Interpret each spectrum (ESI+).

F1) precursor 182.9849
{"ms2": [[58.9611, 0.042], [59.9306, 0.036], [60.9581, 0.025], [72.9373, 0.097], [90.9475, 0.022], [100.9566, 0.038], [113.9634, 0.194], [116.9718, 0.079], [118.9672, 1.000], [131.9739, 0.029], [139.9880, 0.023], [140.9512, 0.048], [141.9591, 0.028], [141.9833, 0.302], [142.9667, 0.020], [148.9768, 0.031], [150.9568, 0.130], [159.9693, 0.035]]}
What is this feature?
Reads as inorganic or metal-containing ion. Elutes at 4.7 min.

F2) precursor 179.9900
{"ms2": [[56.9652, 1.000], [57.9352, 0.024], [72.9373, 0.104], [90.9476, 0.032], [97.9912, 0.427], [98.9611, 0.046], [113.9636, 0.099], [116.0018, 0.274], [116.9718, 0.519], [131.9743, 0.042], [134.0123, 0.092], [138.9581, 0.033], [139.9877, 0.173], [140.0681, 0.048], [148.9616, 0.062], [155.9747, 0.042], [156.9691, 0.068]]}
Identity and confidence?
Reads as inorganic or metal-containing ion. Elutes at 4.9 min.

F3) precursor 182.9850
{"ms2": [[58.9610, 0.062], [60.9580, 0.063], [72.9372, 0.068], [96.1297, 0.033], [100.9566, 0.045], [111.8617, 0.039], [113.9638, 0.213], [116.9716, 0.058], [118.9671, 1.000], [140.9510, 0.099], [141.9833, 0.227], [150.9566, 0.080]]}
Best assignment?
Reads as inorganic or metal-containing ion. Elutes at 4.2 min.

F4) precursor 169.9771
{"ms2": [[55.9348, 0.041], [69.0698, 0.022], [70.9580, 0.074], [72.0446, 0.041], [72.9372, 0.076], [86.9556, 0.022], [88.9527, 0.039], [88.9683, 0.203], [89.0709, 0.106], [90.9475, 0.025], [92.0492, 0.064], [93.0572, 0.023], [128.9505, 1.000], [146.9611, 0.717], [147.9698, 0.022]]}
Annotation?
Reads as inorganic or metal-containing ion. Elutes at 4.3 min.

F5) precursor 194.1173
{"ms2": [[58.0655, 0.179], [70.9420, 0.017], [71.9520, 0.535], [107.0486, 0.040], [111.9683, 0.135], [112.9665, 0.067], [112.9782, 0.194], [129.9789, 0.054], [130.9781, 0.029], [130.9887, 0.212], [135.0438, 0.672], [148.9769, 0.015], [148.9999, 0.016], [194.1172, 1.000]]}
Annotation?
Ion C11H16NO2+, likely [M]+ of C11H16NO2; structure open. Elutes at 4.4 min.

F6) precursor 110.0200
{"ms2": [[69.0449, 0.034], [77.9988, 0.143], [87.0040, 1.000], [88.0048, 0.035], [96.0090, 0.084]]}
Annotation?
Probably not a sample metabolite as such: magnesium adduct ion, MgC2H4N3O+. This scan alone may not settle the call. Elutes at 4.9 min.

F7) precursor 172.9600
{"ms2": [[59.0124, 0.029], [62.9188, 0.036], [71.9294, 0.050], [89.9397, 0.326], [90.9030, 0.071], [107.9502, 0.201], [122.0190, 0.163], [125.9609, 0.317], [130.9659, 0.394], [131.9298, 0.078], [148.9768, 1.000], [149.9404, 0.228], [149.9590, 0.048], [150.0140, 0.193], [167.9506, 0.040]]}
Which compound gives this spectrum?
Reads as inorganic or metal-containing ion. Elutes at 4.4 min.

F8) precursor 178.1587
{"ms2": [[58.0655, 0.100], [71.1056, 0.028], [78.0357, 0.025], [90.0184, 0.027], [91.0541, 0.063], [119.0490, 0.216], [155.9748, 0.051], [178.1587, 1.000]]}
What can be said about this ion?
Ion formula probably C12H20N+. Elutes at 4.1 min.

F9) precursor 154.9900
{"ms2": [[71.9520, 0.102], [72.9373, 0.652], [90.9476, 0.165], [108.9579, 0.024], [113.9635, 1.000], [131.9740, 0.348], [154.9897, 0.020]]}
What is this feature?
Reads as inorganic or metal-containing ion. Elutes at 4.0 min.

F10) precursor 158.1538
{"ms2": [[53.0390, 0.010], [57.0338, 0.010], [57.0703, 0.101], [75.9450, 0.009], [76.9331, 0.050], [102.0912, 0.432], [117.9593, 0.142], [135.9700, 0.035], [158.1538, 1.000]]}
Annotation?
Ion C9H20NO+, likely [M+H]+ of C9H19NO; structure open. Elutes at 4.6 min.
Annotated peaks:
- 158.1538: precursor
- 102.0912: C5H12NO+ (C4H8 lost)
- 57.0703: C4H9+

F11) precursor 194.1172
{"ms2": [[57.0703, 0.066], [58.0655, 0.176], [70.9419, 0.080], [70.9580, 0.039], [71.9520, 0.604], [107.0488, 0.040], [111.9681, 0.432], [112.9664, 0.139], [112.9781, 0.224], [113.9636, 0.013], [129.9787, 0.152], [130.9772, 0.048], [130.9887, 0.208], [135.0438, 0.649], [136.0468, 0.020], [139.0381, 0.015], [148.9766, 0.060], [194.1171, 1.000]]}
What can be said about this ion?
Ion C11H16NO2+, likely [M]+ of C11H16NO2; structure open. Elutes at 4.7 min.

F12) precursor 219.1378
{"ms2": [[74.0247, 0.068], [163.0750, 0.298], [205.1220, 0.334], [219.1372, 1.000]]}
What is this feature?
Ion C14H19O2+, likely [M+H]+ of C14H18O2; structure open. Elutes at 5.0 min.
Annotated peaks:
- 219.1372: precursor
- 205.1220: C13H17O2+ (CH2 lost)
- 163.0750: C10H11O2+ (C4H8 lost)

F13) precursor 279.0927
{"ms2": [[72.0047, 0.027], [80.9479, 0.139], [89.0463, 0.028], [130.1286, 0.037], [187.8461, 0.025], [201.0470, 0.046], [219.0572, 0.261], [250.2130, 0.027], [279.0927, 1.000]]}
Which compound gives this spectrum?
Ion formula probably C18H16OP+. Elutes at 4.8 min.

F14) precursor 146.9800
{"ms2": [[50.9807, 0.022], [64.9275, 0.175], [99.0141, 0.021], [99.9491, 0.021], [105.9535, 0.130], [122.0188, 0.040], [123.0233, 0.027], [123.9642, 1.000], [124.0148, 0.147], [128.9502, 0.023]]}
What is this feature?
Reads as inorganic or metal-containing ion. This scan alone may not settle the call. Elutes at 4.4 min.

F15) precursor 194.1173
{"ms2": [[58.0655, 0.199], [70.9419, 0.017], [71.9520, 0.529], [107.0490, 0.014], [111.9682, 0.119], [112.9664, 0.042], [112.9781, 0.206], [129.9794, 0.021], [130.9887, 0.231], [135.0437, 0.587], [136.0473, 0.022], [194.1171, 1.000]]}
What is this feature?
Ion C11H16NO2+, likely [M]+ of C11H16NO2; structure open. Elutes at 4.0 min.

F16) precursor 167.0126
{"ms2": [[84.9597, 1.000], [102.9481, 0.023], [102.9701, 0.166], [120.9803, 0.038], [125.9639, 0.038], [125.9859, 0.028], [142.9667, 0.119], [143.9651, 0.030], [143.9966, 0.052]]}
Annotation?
Reads as inorganic or metal-containing ion. Elutes at 4.5 min.

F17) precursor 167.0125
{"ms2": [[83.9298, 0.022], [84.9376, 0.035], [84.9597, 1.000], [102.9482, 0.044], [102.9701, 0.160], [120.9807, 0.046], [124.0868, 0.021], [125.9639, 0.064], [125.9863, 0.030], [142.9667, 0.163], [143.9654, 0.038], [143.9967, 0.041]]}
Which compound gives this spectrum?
Reads as inorganic or metal-containing ion. Elutes at 4.9 min.

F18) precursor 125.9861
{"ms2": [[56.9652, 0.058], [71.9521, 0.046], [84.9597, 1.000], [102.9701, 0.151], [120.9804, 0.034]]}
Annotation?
Probably not a sample metabolite as such: calcium adduct ion, CaC3H4NO2+. Elutes at 4.7 min.

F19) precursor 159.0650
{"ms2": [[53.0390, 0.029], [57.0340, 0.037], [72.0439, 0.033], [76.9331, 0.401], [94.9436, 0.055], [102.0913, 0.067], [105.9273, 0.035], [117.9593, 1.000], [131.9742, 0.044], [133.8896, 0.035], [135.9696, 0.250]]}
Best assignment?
Reads as inorganic or metal-containing ion. Elutes at 4.9 min.

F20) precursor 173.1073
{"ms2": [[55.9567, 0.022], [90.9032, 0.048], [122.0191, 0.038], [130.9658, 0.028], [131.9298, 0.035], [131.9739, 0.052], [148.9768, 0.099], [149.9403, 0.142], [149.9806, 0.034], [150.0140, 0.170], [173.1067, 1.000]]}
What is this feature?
Composition C11H13N2+; not identified further. This scan alone may not settle the call. Elutes at 4.1 min.

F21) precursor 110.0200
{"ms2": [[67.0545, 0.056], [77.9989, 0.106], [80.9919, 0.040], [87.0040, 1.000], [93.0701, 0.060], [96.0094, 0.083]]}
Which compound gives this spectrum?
Probably not a sample metabolite as such: magnesium adduct ion, MgC2H4N3O+. This scan alone may not settle the call. Elutes at 4.1 min.

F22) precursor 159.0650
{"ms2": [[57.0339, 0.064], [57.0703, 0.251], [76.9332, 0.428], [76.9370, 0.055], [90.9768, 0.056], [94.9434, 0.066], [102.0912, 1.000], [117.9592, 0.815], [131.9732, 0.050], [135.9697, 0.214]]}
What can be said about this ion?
Reads as inorganic or metal-containing ion. This scan alone may not settle the call. Elutes at 4.6 min.

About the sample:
Mass spectrometer: Q Exactive
Study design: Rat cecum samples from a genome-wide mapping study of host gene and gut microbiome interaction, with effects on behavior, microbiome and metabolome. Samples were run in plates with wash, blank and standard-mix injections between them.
Run type: blank
Method: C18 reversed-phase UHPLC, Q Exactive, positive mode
Study: SEED - Rat Cecum
Tags: SEED, CMI, rat, cecum
Accession: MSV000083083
